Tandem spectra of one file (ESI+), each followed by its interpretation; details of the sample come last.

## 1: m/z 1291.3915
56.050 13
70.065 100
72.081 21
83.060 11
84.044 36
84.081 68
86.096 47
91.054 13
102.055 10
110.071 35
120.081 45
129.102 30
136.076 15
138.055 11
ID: Fragments with one fitting formula: 138.055 C7H8NO2+, 110.071 C5H8N3+, 102.055 C4H8NO2+, 91.054 C7H7+, 86.096 C5H12N+, 84.081 C5H10N+, 84.044 C4H6NO+, 83.060 C4H7N2+, 72.081 C4H10N+, 70.065 C4H8N+, 56.050 C3H6N+. Often a marker: 110.071 (histidine immonium), 86.096 (leucine or isoleucine immonium), 84.081 (lysine or pipecolate immonium); isomers are possible. No formula scored well. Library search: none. Retention 322 s.

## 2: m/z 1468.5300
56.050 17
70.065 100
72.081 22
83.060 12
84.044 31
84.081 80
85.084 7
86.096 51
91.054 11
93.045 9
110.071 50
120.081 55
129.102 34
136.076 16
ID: Fragments with one fitting formula: 110.071 C5H8N3+, 93.045 C5H5N2+, 91.054 C7H7+, 86.096 C5H12N+, 84.081 C5H10N+, 84.044 C4H6NO+, 83.060 C4H7N2+, 72.081 C4H10N+, 70.065 C4H8N+, 56.050 C3H6N+. Often a marker: 110.071 (histidine immonium), 86.096 (leucine or isoleucine immonium), 84.081 (lysine or pipecolate immonium); isomers are possible. No formula scored well. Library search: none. Retention 324 s.

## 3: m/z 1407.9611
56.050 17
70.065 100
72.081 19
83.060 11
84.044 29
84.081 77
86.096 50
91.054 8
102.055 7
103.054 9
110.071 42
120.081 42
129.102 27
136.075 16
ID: Fragments with one fitting formula: 110.071 C5H8N3+, 103.054 C8H7+, 102.055 C4H8NO2+, 91.054 C7H7+, 86.096 C5H12N+, 84.081 C5H10N+, 84.044 C4H6NO+, 83.060 C4H7N2+, 72.081 C4H10N+, 70.065 C4H8N+, 56.050 C3H6N+. Often a marker: 110.071 (histidine immonium), 86.096 (leucine or isoleucine immonium), 84.081 (lysine or pipecolate immonium); isomers are possible. No formula scored well. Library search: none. Retention 324 s.

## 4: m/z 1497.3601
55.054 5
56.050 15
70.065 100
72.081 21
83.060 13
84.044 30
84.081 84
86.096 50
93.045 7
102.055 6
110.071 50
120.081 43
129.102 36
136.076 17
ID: Fragments with one fitting formula: 110.071 C5H8N3+, 102.055 C4H8NO2+, 93.045 C5H5N2+, 86.096 C5H12N+, 84.081 C5H10N+, 84.044 C4H6NO+, 83.060 C4H7N2+, 72.081 C4H10N+, 70.065 C4H8N+, 56.050 C3H6N+. Often a marker: 110.071 (histidine immonium), 86.096 (leucine or isoleucine immonium), 84.081 (lysine or pipecolate immonium); isomers are possible. No formula scored well. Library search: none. Retention 325 s.

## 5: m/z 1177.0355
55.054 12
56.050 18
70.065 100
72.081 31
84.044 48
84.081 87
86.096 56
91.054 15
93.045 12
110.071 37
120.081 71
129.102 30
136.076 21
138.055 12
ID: Fragments with one fitting formula: 138.055 C7H8NO2+, 110.071 C5H8N3+, 93.045 C5H5N2+, 91.054 C7H7+, 86.096 C5H12N+, 84.081 C5H10N+, 84.044 C4H6NO+, 72.081 C4H10N+, 70.065 C4H8N+, 56.050 C3H6N+, 55.054 C4H7+. Often a marker: 110.071 (histidine immonium), 91.054 (benzyl or tropylium), 86.096 (leucine or isoleucine immonium); isomers are possible. No formula scored well. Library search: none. Retention 326 s.

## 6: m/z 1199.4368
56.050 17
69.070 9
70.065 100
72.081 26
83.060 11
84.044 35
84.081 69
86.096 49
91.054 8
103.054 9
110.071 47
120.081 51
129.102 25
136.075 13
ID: Fragments with one fitting formula: 110.071 C5H8N3+, 103.054 C8H7+, 91.054 C7H7+, 86.096 C5H12N+, 84.081 C5H10N+, 84.044 C4H6NO+, 83.060 C4H7N2+, 72.081 C4H10N+, 70.065 C4H8N+, 69.070 C5H9+, 56.050 C3H6N+. Often a marker: 110.071 (histidine immonium), 86.096 (leucine or isoleucine immonium), 84.081 (lysine or pipecolate immonium); isomers are possible. No formula scored well. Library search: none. Retention 329 s.

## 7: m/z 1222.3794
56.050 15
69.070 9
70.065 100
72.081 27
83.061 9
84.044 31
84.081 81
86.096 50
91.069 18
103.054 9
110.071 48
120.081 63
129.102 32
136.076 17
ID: Fragments with one fitting formula: 110.071 C5H8N3+, 103.054 C8H7+, 86.096 C5H12N+, 84.081 C5H10N+, 84.044 C4H6NO+, 83.061 C4H7N2+, 72.081 C4H10N+, 70.065 C4H8N+, 69.070 C5H9+, 56.050 C3H6N+. Often a marker: 110.071 (histidine immonium), 86.096 (leucine or isoleucine immonium), 84.081 (lysine or pipecolate immonium); isomers are possible. No formula scored well. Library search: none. Retention 330 s.

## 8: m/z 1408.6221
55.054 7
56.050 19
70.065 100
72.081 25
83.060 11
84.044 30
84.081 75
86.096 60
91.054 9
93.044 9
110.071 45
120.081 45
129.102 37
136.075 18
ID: Fragments with one fitting formula: 110.071 C5H8N3+, 93.044 C5H5N2+, 91.054 C7H7+, 86.096 C5H12N+, 84.081 C5H10N+, 84.044 C4H6NO+, 83.060 C4H7N2+, 72.081 C4H10N+, 70.065 C4H8N+, 56.050 C3H6N+, 55.054 C4H7+. Often a marker: 110.071 (histidine immonium), 86.096 (leucine or isoleucine immonium), 84.081 (lysine or pipecolate immonium); isomers are possible. No formula scored well. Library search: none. Retention 331 s.

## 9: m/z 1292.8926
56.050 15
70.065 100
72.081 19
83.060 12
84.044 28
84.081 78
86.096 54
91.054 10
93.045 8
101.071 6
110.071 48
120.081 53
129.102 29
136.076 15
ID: Fragments with one fitting formula: 110.071 C5H8N3+, 101.071 C4H9N2O+, 93.045 C5H5N2+, 91.054 C7H7+, 86.096 C5H12N+, 84.081 C5H10N+, 84.044 C4H6NO+, 83.060 C4H7N2+, 72.081 C4H10N+, 70.065 C4H8N+, 56.050 C3H6N+. Often a marker: 110.071 (histidine immonium), 86.096 (leucine or isoleucine immonium), 84.081 (lysine or pipecolate immonium); isomers are possible. No formula scored well. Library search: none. Retention 334 s.

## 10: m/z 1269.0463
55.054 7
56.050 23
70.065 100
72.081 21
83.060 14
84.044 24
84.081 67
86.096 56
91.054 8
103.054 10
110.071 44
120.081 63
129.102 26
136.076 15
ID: Fragments with one fitting formula: 110.071 C5H8N3+, 103.054 C8H7+, 91.054 C7H7+, 86.096 C5H12N+, 84.081 C5H10N+, 84.044 C4H6NO+, 83.060 C4H7N2+, 72.081 C4H10N+, 70.065 C4H8N+, 56.050 C3H6N+, 55.054 C4H7+. Often a marker: 110.071 (histidine immonium), 86.096 (leucine or isoleucine immonium), 84.081 (lysine or pipecolate immonium); isomers are possible. No formula scored well. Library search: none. Retention 339 s.

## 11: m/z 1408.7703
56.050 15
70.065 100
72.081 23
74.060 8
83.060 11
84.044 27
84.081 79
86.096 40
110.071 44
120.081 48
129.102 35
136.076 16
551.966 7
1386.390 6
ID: Fragments with one fitting formula: 110.071 C5H8N3+, 86.096 C5H12N+, 84.081 C5H10N+, 84.044 C4H6NO+, 83.060 C4H7N2+, 74.060 C3H8NO+, 72.081 C4H10N+, 70.065 C4H8N+, 56.050 C3H6N+. Often a marker: 110.071 (histidine immonium), 86.096 (leucine or isoleucine immonium), 84.081 (lysine or pipecolate immonium); isomers are possible. No formula scored well. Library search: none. Retention 341 s.

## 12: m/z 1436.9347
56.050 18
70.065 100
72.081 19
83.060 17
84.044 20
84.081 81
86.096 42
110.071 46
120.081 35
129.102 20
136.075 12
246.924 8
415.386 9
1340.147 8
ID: Fragments with one fitting formula: 110.071 C5H8N3+, 86.096 C5H12N+, 84.081 C5H10N+, 84.044 C4H6NO+, 83.060 C4H7N2+, 72.081 C4H10N+, 70.065 C4H8N+, 56.050 C3H6N+. Often a marker: 110.071 (histidine immonium), 86.096 (leucine or isoleucine immonium), 84.081 (lysine or pipecolate immonium); isomers are possible. No formula scored well. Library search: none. Retention 348 s.

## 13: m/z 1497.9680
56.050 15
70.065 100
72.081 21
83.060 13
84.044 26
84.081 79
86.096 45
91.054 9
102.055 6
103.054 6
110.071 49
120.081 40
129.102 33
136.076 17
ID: Fragments with one fitting formula: 110.071 C5H8N3+, 103.054 C8H7+, 102.055 C4H8NO2+, 91.054 C7H7+, 86.096 C5H12N+, 84.081 C5H10N+, 84.044 C4H6NO+, 83.060 C4H7N2+, 72.081 C4H10N+, 70.065 C4H8N+, 56.050 C3H6N+. Often a marker: 110.071 (histidine immonium), 86.096 (leucine or isoleucine immonium), 84.081 (lysine or pipecolate immonium); isomers are possible. No formula scored well. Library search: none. Retention 357 s.

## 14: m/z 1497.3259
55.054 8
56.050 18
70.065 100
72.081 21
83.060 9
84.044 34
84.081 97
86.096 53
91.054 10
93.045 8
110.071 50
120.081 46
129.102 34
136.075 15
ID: Fragments with one fitting formula: 110.071 C5H8N3+, 93.045 C5H5N2+, 91.054 C7H7+, 86.096 C5H12N+, 84.081 C5H10N+, 84.044 C4H6NO+, 83.060 C4H7N2+, 72.081 C4H10N+, 70.065 C4H8N+, 56.050 C3H6N+, 55.054 C4H7+. Often a marker: 110.071 (histidine immonium), 86.096 (leucine or isoleucine immonium), 84.081 (lysine or pipecolate immonium); isomers are possible. No formula scored well. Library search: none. Retention 362 s.

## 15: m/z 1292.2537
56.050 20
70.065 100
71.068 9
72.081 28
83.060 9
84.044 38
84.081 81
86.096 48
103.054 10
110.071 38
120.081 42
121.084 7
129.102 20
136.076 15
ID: Fragments with one fitting formula: 110.071 C5H8N3+, 103.054 C8H7+, 86.096 C5H12N+, 84.081 C5H10N+, 84.044 C4H6NO+, 83.060 C4H7N2+, 72.081 C4H10N+, 70.065 C4H8N+, 56.050 C3H6N+. Often a marker: 110.071 (histidine immonium), 86.096 (leucine or isoleucine immonium), 84.081 (lysine or pipecolate immonium); isomers are possible. No formula scored well. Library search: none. Retention 365 s.

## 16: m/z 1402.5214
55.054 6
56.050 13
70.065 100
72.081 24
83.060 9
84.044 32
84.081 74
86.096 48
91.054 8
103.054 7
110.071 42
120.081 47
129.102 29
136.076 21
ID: Fragments with one fitting formula: 110.071 C5H8N3+, 103.054 C8H7+, 91.054 C7H7+, 86.096 C5H12N+, 84.081 C5H10N+, 84.044 C4H6NO+, 83.060 C4H7N2+, 72.081 C4H10N+, 70.065 C4H8N+, 56.050 C3H6N+, 55.054 C4H7+. Often a marker: 110.071 (histidine immonium), 86.096 (leucine or isoleucine immonium), 84.081 (lysine or pipecolate immonium); isomers are possible. No formula scored well. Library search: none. Retention 368 s.

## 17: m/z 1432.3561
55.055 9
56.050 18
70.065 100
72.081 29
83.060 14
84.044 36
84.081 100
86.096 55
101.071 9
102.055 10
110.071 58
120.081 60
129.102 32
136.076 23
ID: Fragments with one fitting formula: 110.071 C5H8N3+, 102.055 C4H8NO2+, 101.071 C4H9N2O+, 86.096 C5H12N+, 84.081 C5H10N+, 84.044 C4H6NO+, 83.060 C4H7N2+, 72.081 C4H10N+, 70.065 C4H8N+, 56.050 C3H6N+, 55.055 C4H7+. Often a marker: 110.071 (histidine immonium), 86.096 (leucine or isoleucine immonium), 84.081 (lysine or pipecolate immonium); isomers are possible. No formula scored well. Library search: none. Retention 375 s.

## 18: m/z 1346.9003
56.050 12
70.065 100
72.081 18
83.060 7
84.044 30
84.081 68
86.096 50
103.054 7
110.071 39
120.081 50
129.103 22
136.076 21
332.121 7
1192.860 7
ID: Fragments with one fitting formula: 110.071 C5H8N3+, 103.054 C8H7+, 86.096 C5H12N+, 84.081 C5H10N+, 84.044 C4H6NO+, 83.060 C4H7N2+, 72.081 C4H10N+, 70.065 C4H8N+, 56.050 C3H6N+. Often a marker: 110.071 (histidine immonium), 86.096 (leucine or isoleucine immonium), 84.081 (lysine or pipecolate immonium); isomers are possible. No formula scored well. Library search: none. Retention 393 s.

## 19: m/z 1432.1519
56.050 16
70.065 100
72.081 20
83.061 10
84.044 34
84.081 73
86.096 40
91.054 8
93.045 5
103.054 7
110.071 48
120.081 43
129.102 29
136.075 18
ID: Fragments with one fitting formula: 110.071 C5H8N3+, 103.054 C8H7+, 93.045 C5H5N2+, 91.054 C7H7+, 86.096 C5H12N+, 84.081 C5H10N+, 84.044 C4H6NO+, 83.061 C4H7N2+, 72.081 C4H10N+, 70.065 C4H8N+, 56.050 C3H6N+. Often a marker: 110.071 (histidine immonium), 86.096 (leucine or isoleucine immonium), 84.081 (lysine or pipecolate immonium); isomers are possible. No formula scored well. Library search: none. Retention 400 s.

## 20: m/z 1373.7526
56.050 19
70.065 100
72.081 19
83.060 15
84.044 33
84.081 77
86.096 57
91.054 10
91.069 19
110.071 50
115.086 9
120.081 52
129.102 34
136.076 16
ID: Fragments with one fitting formula: 115.086 C5H11N2O+, 110.071 C5H8N3+, 91.054 C7H7+, 86.096 C5H12N+, 84.081 C5H10N+, 84.044 C4H6NO+, 83.060 C4H7N2+, 72.081 C4H10N+, 70.065 C4H8N+, 56.050 C3H6N+. Often a marker: 110.071 (histidine immonium), 86.096 (leucine or isoleucine immonium), 84.081 (lysine or pipecolate immonium); isomers are possible. No formula scored well. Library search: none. Retention 401 s.

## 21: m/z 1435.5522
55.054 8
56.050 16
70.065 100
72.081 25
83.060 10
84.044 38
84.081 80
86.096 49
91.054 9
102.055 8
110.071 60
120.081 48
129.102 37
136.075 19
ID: Fragments with one fitting formula: 110.071 C5H8N3+, 102.055 C4H8NO2+, 91.054 C7H7+, 86.096 C5H12N+, 84.081 C5H10N+, 84.044 C4H6NO+, 83.060 C4H7N2+, 72.081 C4H10N+, 70.065 C4H8N+, 56.050 C3H6N+, 55.054 C4H7+. Often a marker: 110.071 (histidine immonium), 86.096 (leucine or isoleucine immonium), 84.081 (lysine or pipecolate immonium); isomers are possible. No formula scored well. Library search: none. Retention 402 s.

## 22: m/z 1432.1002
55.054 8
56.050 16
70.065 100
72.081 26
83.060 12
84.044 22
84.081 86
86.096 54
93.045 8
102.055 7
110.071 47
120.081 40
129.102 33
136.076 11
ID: Fragments with one fitting formula: 110.071 C5H8N3+, 102.055 C4H8NO2+, 93.045 C5H5N2+, 86.096 C5H12N+, 84.081 C5H10N+, 84.044 C4H6NO+, 83.060 C4H7N2+, 72.081 C4H10N+, 70.065 C4H8N+, 56.050 C3H6N+, 55.054 C4H7+. Often a marker: 110.071 (histidine immonium), 86.096 (leucine or isoleucine immonium), 84.081 (lysine or pipecolate immonium); isomers are possible. No formula scored well. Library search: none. Retention 406 s.

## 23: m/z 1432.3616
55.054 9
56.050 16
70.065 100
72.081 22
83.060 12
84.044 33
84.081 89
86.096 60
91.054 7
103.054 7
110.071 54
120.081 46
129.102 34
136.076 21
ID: Fragments with one fitting formula: 110.071 C5H8N3+, 103.054 C8H7+, 91.054 C7H7+, 86.096 C5H12N+, 84.081 C5H10N+, 84.044 C4H6NO+, 83.060 C4H7N2+, 72.081 C4H10N+, 70.065 C4H8N+, 56.050 C3H6N+, 55.054 C4H7+. Often a marker: 110.071 (histidine immonium), 86.096 (leucine or isoleucine immonium), 84.081 (lysine or pipecolate immonium); isomers are possible. No formula scored well. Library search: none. Retention 406 s.

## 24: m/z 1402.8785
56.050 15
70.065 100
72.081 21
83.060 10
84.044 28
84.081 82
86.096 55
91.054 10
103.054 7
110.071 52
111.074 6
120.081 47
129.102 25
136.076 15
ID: Fragments with one fitting formula: 110.071 C5H8N3+, 103.054 C8H7+, 91.054 C7H7+, 86.096 C5H12N+, 84.081 C5H10N+, 84.044 C4H6NO+, 83.060 C4H7N2+, 72.081 C4H10N+, 70.065 C4H8N+, 56.050 C3H6N+. Often a marker: 110.071 (histidine immonium), 86.096 (leucine or isoleucine immonium), 84.081 (lysine or pipecolate immonium); isomers are possible. No formula scored well. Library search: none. Retention 413 s.

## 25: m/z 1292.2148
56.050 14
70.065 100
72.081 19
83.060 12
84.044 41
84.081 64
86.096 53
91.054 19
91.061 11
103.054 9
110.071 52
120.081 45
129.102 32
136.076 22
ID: Fragments with one fitting formula: 110.071 C5H8N3+, 103.054 C8H7+, 91.054 C7H7+, 86.096 C5H12N+, 84.081 C5H10N+, 84.044 C4H6NO+, 83.060 C4H7N2+, 72.081 C4H10N+, 70.065 C4H8N+, 56.050 C3H6N+. Often a marker: 110.071 (histidine immonium), 91.054 (benzyl or tropylium), 86.096 (leucine or isoleucine immonium); isomers are possible. No formula scored well. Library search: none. Retention 414 s.

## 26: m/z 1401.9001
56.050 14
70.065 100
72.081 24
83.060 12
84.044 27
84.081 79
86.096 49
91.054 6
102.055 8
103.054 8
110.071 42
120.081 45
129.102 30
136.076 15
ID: Fragments with one fitting formula: 110.071 C5H8N3+, 103.054 C8H7+, 102.055 C4H8NO2+, 91.054 C7H7+, 86.096 C5H12N+, 84.081 C5H10N+, 84.044 C4H6NO+, 83.060 C4H7N2+, 72.081 C4H10N+, 70.065 C4H8N+, 56.050 C3H6N+. Often a marker: 110.071 (histidine immonium), 86.096 (leucine or isoleucine immonium), 84.081 (lysine or pipecolate immonium); isomers are possible. No formula scored well. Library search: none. Retention 418 s.

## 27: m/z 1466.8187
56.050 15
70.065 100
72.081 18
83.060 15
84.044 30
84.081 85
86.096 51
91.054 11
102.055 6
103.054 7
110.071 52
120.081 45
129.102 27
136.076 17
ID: Fragments with one fitting formula: 110.071 C5H8N3+, 103.054 C8H7+, 102.055 C4H8NO2+, 91.054 C7H7+, 86.096 C5H12N+, 84.081 C5H10N+, 84.044 C4H6NO+, 83.060 C4H7N2+, 72.081 C4H10N+, 70.065 C4H8N+, 56.050 C3H6N+. Often a marker: 110.071 (histidine immonium), 86.096 (leucine or isoleucine immonium), 84.081 (lysine or pipecolate immonium); isomers are possible. No formula scored well. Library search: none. Retention 418 s.

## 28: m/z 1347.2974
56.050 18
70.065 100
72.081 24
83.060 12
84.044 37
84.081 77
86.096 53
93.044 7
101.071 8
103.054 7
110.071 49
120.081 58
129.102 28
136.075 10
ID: Fragments with one fitting formula: 110.071 C5H8N3+, 103.054 C8H7+, 101.071 C4H9N2O+, 93.044 C5H5N2+, 86.096 C5H12N+, 84.081 C5H10N+, 84.044 C4H6NO+, 83.060 C4H7N2+, 72.081 C4H10N+, 70.065 C4H8N+, 56.050 C3H6N+. Often a marker: 110.071 (histidine immonium), 86.096 (leucine or isoleucine immonium), 84.081 (lysine or pipecolate immonium); isomers are possible. No formula scored well. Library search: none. Retention 424 s.

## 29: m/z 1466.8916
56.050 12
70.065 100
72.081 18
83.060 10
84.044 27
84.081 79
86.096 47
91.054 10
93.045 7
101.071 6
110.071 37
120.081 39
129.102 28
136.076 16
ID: Fragments with one fitting formula: 110.071 C5H8N3+, 101.071 C4H9N2O+, 93.045 C5H5N2+, 91.054 C7H7+, 86.096 C5H12N+, 84.081 C5H10N+, 84.044 C4H6NO+, 83.060 C4H7N2+, 72.081 C4H10N+, 70.065 C4H8N+, 56.050 C3H6N+. Often a marker: 110.071 (histidine immonium), 86.096 (leucine or isoleucine immonium), 84.081 (lysine or pipecolate immonium); isomers are possible. No formula scored well. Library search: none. Retention 424 s.

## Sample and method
Organism or sample type: Mus musculus
Mass spectrometer: Q Exactive
Extract: 70% methanol
Genotype: wild type
Material: blood serum
Study: BAAT knockout mouse metabolome
Keywords: Mouse, bile acid, BAAT
